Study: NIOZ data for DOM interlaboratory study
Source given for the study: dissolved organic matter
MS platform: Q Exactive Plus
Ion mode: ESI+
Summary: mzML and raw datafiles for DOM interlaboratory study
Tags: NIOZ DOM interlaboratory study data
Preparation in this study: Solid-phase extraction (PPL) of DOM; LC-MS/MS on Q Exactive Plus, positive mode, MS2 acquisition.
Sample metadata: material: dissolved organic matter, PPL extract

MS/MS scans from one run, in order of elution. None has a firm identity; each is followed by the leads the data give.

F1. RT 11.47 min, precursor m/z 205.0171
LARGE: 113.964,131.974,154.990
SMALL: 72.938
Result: Likely inorganic or metal-containing ion. Estimated probability 0.80.

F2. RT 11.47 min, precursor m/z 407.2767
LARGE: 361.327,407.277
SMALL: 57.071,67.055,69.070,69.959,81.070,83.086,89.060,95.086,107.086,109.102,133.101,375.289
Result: Tentative composition C22H40NaO5+. Another ion of the same compound would help confirm this.

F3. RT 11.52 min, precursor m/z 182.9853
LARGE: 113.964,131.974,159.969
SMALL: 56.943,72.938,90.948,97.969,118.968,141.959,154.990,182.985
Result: Likely inorganic or metal-containing ion. Estimated probability 0.80.

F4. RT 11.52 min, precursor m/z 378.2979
LARGE: 332.292 [C20H39NNaO+ loss of CH2O2],378.299 [C21H41NNaO3+ (precursor)]
SMALL: 57.071 [C4H9+],117.055 [C5H9O3+]
Result: Likely formula C21H41NO3 ([M+Na]+, ion C21H41NNaO3+). Estimated probability 0.84.

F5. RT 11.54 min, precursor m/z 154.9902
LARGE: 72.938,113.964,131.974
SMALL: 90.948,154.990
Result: Likely inorganic or metal-containing ion. Estimated probability 0.80.

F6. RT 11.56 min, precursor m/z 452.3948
LARGE: 89.060,133.086,239.149 [C10H23O6+]
SMALL: 151.097 [C6H15O4+],177.112,195.123 [C8H19O5+]
Result: Likely CCCCCCCCCCCCCCOCCOCCOCCOCCOCCO or a close isomer (C24H50O6, [M+NH4]+). Estimated probability 0.75.
Chance of each structure for C24H50O6 [M+NH4]+: CCCCCCCCCCCCCCOCCOCCOCCOCCOCCO (75%) | other (25%)

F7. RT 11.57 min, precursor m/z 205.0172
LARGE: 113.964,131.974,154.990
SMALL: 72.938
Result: Likely inorganic or metal-containing ion. Estimated probability 0.80.

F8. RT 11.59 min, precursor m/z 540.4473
LARGE: 89.060,133.086,177.112,327.201 [C14H31O8+]
Result: [M+NH4]+ of C28H58O8; a weak lead is CCCCCCCCCCCCCCOCCOCCOCCOCCOCCOCCOCCO or something close to it. Estimated probability 0.61.
Chance of each structure for C28H58O8 [M+NH4]+: CCCCCCCCCCCCCCOCCOCCOCCOCCOCCOCCOCCO (61%) | other (39%)
